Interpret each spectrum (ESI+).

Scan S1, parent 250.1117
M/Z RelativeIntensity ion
250.1118 51 C11H16N5S+ (precursor)
194.0500 14 C7H8N5S+ loss of C4H8
182.0497 100 C6H8N5S+ loss of C5H8
69.0702 15 C5H9+ loss of C6H7N5S
ID: [M+H]+ of C11H15N5S; best candidate, uncertain: N-(3-methylbut-2-enyl)-2-methylsulfanyl-7H-purin-6-amine, CSc1nc(NCC=C(C)C)c2[nH]cnc2n1. Confidence 0.61. tR 252 s.
Chance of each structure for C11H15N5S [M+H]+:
0.61 N-(3-methylbut-2-enyl)-2-methylsulfanyl-7H-purin-6-amine, CSc1nc(NCC=C(C)C)c2[nH]cnc2n1
0.39 something else

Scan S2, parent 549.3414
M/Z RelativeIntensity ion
549.3420 21 C32H45N4O4+ (precursor)
425.2667 9
424.2600 7 C25H34N3O3+ loss of C7H11NO
301.1874 11
300.1830 100 C18H24N2O2+•
299.1753 45 C18H23N2O2+
ID: Tentative composition C32H45N4O4+. A better scan would help confirm this. Confidence 0.85. tR 256 s.

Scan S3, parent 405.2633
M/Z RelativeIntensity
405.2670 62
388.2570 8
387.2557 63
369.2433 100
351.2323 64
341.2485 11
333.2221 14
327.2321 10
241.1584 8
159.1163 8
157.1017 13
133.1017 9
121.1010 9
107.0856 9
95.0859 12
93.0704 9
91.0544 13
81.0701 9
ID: Precursor loses 2 H2O to 369.2433, 3 H2O to 351.2323, CH2O2 + H2O to 341.2485. Small ions: 159.1163 C12H15+, 157.1017 C12H13+, 133.1017 C10H13+, 121.1010 C9H13+, 107.0856 C8H11+, 95.0859 C7H11+, 93.0704 C7H9+, 91.0544 C7H7+, 81.0701 C6H9+. tR 268 s.

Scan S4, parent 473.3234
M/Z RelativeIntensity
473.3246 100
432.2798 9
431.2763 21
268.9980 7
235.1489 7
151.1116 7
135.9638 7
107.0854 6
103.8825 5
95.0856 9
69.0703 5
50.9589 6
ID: Precursor loses C3H6 to 431.2763. Small ions: 107.0854 C8H11+, 95.0856 C7H11+, 69.0703 C5H9+. tR 261 s.

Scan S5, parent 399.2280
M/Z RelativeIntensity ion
293.1865 33 C16H25N2O3+ loss of C7H6O
275.1754 16 C16H23N2O2+ loss of C7H8O2
274.1439 14 C16H20NO3+ loss of C7H11NO
169.1066 5
168.1021 100 C9H14NO2+
150.0922 13 C9H12NO+
109.1018 4 C8H13+
108.0806 18 C7H10N+
107.0492 32 C7H7O+
81.0704 8 C6H9+
ID: Ion C23H31N2O4+, likely [M+H]+ of C23H30N2O4; structure open. Confidence 0.83. tR 258 s.

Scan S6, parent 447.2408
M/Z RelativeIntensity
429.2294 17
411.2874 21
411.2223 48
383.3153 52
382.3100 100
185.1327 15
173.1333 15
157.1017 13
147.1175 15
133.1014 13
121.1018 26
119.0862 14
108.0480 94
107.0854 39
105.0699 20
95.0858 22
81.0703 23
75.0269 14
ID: Small ions: 173.1333 C13H17+, 157.1017 C12H13+, 147.1175 C11H15+, 133.1014 C10H13+, 121.1018 C9H13+, 119.0862 C9H11+, 107.0854 C8H11+, 105.0699 C8H9+, 95.0858 C7H11+, 81.0703 C6H9+. tR 262 s.

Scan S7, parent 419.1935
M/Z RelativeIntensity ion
419.1936 35 C23H28N2NaO4+ (precursor)
313.1521 20 C16H22N2NaO3+ loss of C7H6O
295.1140 11
294.1100 100 C16H17NNaO3+ loss of C7H11NO
269.1625 8 C15H22N2NaO+ loss of C8H6O3
148.0735 19 C7H11NNaO+
ID: Ion C23H28N2NaO4+, likely [M+Na]+ of C23H28N2O4; structure open. Confidence 0.80. tR 267 s.

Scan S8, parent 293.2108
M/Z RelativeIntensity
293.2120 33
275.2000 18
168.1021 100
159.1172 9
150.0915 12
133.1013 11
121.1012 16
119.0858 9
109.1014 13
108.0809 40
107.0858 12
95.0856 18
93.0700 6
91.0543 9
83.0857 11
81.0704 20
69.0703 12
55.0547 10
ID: Composition C18H29O3+; not identified further. tR 257 s.

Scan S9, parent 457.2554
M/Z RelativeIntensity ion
457.2566 100 C25H38NaO6+ (precursor)
440.2438 3
439.3134 3
439.2463 27 C25H36NaO5+ loss of H2O
266.1993 3
213.1258 3 C13H18NaO+
166.0866 4
145.1019 4 C11H13+
109.1013 3 C8H13+
107.0857 3 C8H11+
95.0856 3 C7H11+
90.9999 3
81.0701 2 C6H9+
71.9970 2
69.0702 3 C5H9+
ID: Ion C25H38NaO6+, likely [M+Na]+ of C25H38O6; structure open. Confidence 0.87. tR 251 s.

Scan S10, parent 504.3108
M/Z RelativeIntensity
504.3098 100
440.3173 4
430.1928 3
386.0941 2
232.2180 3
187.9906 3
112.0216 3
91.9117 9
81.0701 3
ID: Composition C27H47NNaO4S+; not identified further. Another ion of the same compound would help confirm this. tR 263 s.

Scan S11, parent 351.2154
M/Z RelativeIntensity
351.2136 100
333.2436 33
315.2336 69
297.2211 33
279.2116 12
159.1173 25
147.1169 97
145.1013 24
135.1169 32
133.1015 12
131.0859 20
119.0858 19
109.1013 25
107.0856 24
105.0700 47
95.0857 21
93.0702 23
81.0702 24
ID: Small ions: 159.1173 C12H15+, 147.1169 C11H15+, 145.1013 C11H13+, 135.1169 C10H15+, 133.1015 C10H13+, 131.0859 C10H11+, 119.0858 C9H11+, 109.1013 C8H13+, 107.0856 C8H11+, 105.0700 C8H9+, 95.0857 C7H11+, 93.0702 C7H9+, 81.0702 C6H9+. tR 261 s.

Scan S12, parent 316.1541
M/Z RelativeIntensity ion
271.2061 47
270.1934 44
269.1897 100
253.1955 36
227.1429 19 C16H19O+ loss of C2H3NO3
211.1490 29 C16H19+ loss of C2H3NO4
175.1126 19 C12H15O+ loss of C6H7NO3
173.1329 17 C13H17+ loss of C5H5NO4
160.1205 17
159.1176 95 C12H15+ loss of C6H7NO4
147.1169 19 C11H15+ loss of C7H7NO4
145.1019 18 C11H13+ loss of C7H9NO4
143.0861 18 C11H11+ loss of C7H11NO4
133.1011 31 C10H13+ loss of C8H9NO4
133.0651 80 C9H9O+ loss of C9H13NO3
107.0493 48 C7H7O+
95.0857 31 C7H11+
81.0700 28 C6H9+
ID: Composition C18H22NO4+; not identified further. A better scan would help confirm this. Confidence 0.97. tR 256 s.

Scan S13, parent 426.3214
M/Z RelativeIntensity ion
373.2741 36 C24H37O3+ loss of 2 H2O + NH3
356.2668 19
355.2635 100 C24H35O2+ loss of H9NO3
337.2543 10 C24H33O+ loss of H11NO4
313.2164 10 C21H29O2+ loss of C3H15NO3
213.1629 7
199.1484 6 C15H19+
173.1328 7 C13H17+
161.1324 11 C12H17+
159.1169 16 C12H15+
147.1170 8 C11H15+
145.1013 9 C11H13+
133.1014 7 C10H13+
121.1015 7 C9H13+
119.0857 7 C9H11+
107.0856 7 C8H11+
95.0857 8 C7H11+
81.0701 13 C6H9+
ID: [M+NH4]+ of C24H40O5, probably Muricholic acid, CC(CCC(=O)O)C1CCC2C3C(O)C(O)C4CC(O)CCC4(C)C3CCC12C. Likely class: Steroids and steroid derivatives. Confidence 0.72. tR 260 s.
Chance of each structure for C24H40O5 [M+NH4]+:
0.72 Muricholic acid, CC(CCC(=O)O)C1CCC2C3C(O)C(O)C4CC(O)CCC4(C)C3CCC12C
0.05 CC(CCC(=O)O)C1CCC2C3C(O)CC4CC(O)CCC4(C)C3C(O)CC12C
0.23 something else

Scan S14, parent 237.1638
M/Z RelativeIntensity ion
237.1654 100 C18H21+ (precursor)
195.1165 6 C15H15+ loss of C3H6
181.1005 34 C14H13+ loss of C4H8
181.0867 8
177.1280 15
135.0808 6
105.0701 3 C8H9+ loss of C10H12
67.0657 3
51.0557 3
ID: Composition C18H21+; not identified further. A better scan would help confirm this. Confidence 0.91. tR 265 s.

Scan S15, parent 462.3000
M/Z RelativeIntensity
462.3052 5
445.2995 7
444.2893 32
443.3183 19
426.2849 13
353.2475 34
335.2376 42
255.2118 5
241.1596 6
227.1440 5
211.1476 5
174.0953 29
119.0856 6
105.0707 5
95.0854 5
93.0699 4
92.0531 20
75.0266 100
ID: Precursor loses H2O to 444.2893. Small ions: 119.0856 C9H11+, 95.0854 C7H11+. Candidate ion formulas, none certain: C22H44N3O5S+, score 0.09. tR 264 s.

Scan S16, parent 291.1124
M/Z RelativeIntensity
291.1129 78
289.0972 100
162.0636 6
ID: Tentative composition C18H15N2O2+. A better scan would help confirm this. tR 262 s.

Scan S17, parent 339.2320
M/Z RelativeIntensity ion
339.2338 77 C23H31O2+ (precursor)
321.2218 51 C23H29O+ loss of H2O
283.1696 29 C19H23O2+ loss of C4H8
281.1189 13
279.2126 11
271.1700 10 C18H23O2+ loss of C5H8
257.1541 81 C17H21O2+ loss of C6H10
231.1391 24 C15H19O2+ loss of C8H12
214.0909 32
195.1168 14 C15H15+ loss of C8H16O2
171.1176 20 C13H15+ loss of C10H16O2
169.1024 13
166.0869 20
154.0691 11
144.0809 100
133.0650 69 C9H9O+
107.0491 60 C7H7O+
81.0703 10 C6H9+
ID: Tentative composition C23H31O2+. A better scan would help confirm this. Confidence 0.82. tR 254 s.

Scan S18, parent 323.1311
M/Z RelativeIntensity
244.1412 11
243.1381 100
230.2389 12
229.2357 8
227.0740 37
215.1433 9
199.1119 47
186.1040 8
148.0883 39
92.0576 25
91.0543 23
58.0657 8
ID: Small ions: 91.0543 C7H7+, 58.0657 C3H8N+. Candidate ion formulas, none certain: C17H23O4S+, score 0.19. tR 264 s.

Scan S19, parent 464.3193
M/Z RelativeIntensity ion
447.2383 6
446.3055 29
445.2989 7
400.3215 76 C26H42NO2+ loss of CH4OS
382.3133 27 C23H44NOS+ loss of C4H2O2
346.6909 6
339.2695 7 C24H35O+ loss of C3H11NO2S
161.1323 8 C12H17+
157.1011 9 C12H13+
147.1170 6 C11H15+
133.1014 6 C10H13+
109.1012 9 C8H13+
108.0478 100 C3H10NOS+
107.0857 9 C8H11+
105.0695 7 C8H9+
95.0857 6 C7H11+
81.0701 13 C6H9+
75.0266 34 C3H7S+
ID: Tentative composition C27H46NO3S+. Confidence 0.75. tR 263 s.
Chance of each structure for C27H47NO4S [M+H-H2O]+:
0.17 CC(CCC(=O)NCCS(C)=O)C1CCC2C3C(O)CC4CC(O)CCC4(C)C3CCC12C
0.12 CC(CCC(=O)NCCS(C)=O)C1CCC2C3CC(O)C4CC(O)CCC4(C)C3CCC12C (in silico)
0.71 something else

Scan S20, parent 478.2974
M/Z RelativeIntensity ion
460.2917 9
459.7625 10
421.0068 8
337.2526 30 C24H33O+ loss of C3H11NO3S
234.9001 9
199.1475 9 C15H19+
172.0847 8
161.1322 12 C12H17+
159.1166 14 C12H15+
149.1330 11 C11H17+
147.1165 8 C11H15+
138.1846 7
125.0961 9 C8H13O+
124.0426 100 C3H10NO2S+
121.1006 8 C9H13+
109.1012 10 C8H13+
107.0857 8 C8H11+
81.0702 7 C6H9+
ID: Tentative composition C27H44NO4S+. A better scan would help confirm this. Confidence 0.82. tR 253 s.

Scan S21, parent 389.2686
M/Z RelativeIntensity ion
389.2710 33 C24H37O4+ (precursor)
372.2633 15
371.2583 97 C24H35O3+ loss of H2O
353.2479 100 C24H33O2+ loss of 2 H2O
335.2370 35 C24H31O+ loss of 3 H2O
227.1794 13 C17H23+ loss of C7H14O4
211.1483 15 C16H19+ loss of C8H18O4
173.1327 15 C13H17+
159.1175 31 C12H15+
157.1012 19 C12H13+
147.1171 24 C11H15+
135.1166 14 C10H15+
133.1015 21 C10H13+
119.0858 15 C9H11+
107.0856 22 C8H11+
95.0856 26 C7H11+
93.0699 13 C7H9+
81.0701 19 C6H9+
ID: [M+H-2H2O]+ of C24H40O6; probably CC(CCC(=O)O)C1CCC2C3C(O)C(O)C4CC(O)CCC4(C)C3CC(O)C12C or a near isomer. Confidence 0.81. tR 251 s.
Chance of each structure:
0.11 3beta,7alpha,12alpha-Trihydroxychol-5-en-24-oic Acid, CC(CCC(=O)O)C1CCC2C3C(O)C=C4CC(O)CCC4(C)C3CC(O)C12C as [M+H-H2O]+
0.05 CC(CCC(=O)O)C1CCC2C3C(O)C(O)C4CC(O)CCC4(C)C3CC(O)C12C as [M+H-2H2O]+
0.04 CC(CCC(=O)O)C1CCC2C3C(=O)C(O)C4CC(O)CCC4(C)C3CCC12C as [M+H-H2O]+
0.80 something else

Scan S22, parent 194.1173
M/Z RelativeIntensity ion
194.1177 100 C11H16NO2+ (precursor)
147.1170 4
135.0441 65 C8H7O2+ loss of C3H9N
130.9893 7
112.9786 8
111.9682 7
107.0492 4 C7H7O+ loss of C4H9NO
71.9522 16
58.0657 16 C3H8N+ loss of C8H8O2
ID: Ion C11H16NO2+, likely [M]+ of C11H16NO2; structure open. Confidence 0.80. tR 252 s.
Chance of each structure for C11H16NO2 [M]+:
0.48 (4-carboxyphenyl)methyl-trimethylazanium, C[N+](C)(C)Cc1ccc(C(=O)O)cc1
0.03 (3-carboxyphenyl)methyl-trimethylazanium, C[N+](C)(C)Cc1cccc(C(=O)O)c1
0.49 something else

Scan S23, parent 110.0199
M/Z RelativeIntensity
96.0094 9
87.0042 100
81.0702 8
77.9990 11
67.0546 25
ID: No confident match or formula. tR 254 s.

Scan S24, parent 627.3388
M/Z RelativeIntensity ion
502.2539 34 C26H36N3O7+ loss of C7H11NO
466.2345 10 C26H32N3O5+ loss of C7H15NO3
378.1773 10
377.1714 100 C19H25N2O6+
359.1603 16 C19H23N2O5+
292.1179 6 C15H18NO5+
218.8754 4
180.1029 28 C10H14NO2+
177.1807 5
166.0865 10 C9H12NO2+
150.0920 5 C9H12NO+
126.0916 9 C7H12NO+
113.9375 5
55.0549 5 C4H7+
ID: Tentative composition C33H47N4O8+. Confidence 0.63. tR 257 s.

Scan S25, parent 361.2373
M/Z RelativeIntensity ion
361.2377 100 C22H33O4+ (precursor)
343.2271 15 C22H31O3+ loss of H2O
325.2167 12 C22H29O2+ loss of 2 H2O
321.1096 12
315.2326 5 C21H31O2+ loss of CH2O2
297.2191 22
279.2099 5 C21H27+ loss of CH6O4
269.1896 23 C19H25O+ loss of C3H8O3
251.1792 6 C19H23+ loss of C3H10O4
147.1168 13 C11H15+
145.1015 6 C11H13+
133.1012 6 C10H13+
121.1012 5 C9H13+
119.0861 5 C9H11+
105.0704 5 C8H9+
95.0859 5 C7H11+
93.0698 4 C7H9+
81.0700 4 C6H9+
ID: Ion C22H33O4+, likely [M+H]+ of C22H32O4; structure open. Confidence 0.80. tR 258 s.
Chance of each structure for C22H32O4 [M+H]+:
0.09 CC(C(=O)O)C1CCC2C3CCC4CC5CCC4(C)C3(O5)C(=O)CC12C
0.04 CC(C(=O)O)C1CCC2C3CCC4CC(=O)CCC4(C)C3C(=O)CC12C
0.03 CC(C(=O)O)C1CCC2C3CC(=O)C4CC(=O)CCC4(C)C3CCC12C (in silico)
0.84 something else

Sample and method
Source: Rattus norvegicus
Instrument: Q Exactive
Preparation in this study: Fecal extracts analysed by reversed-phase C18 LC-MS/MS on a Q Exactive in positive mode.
Sample metadata: treatment: control diet; setting: chronic disruption of rhythms; material: feces
Study: ONR Primary - Rat - fecal
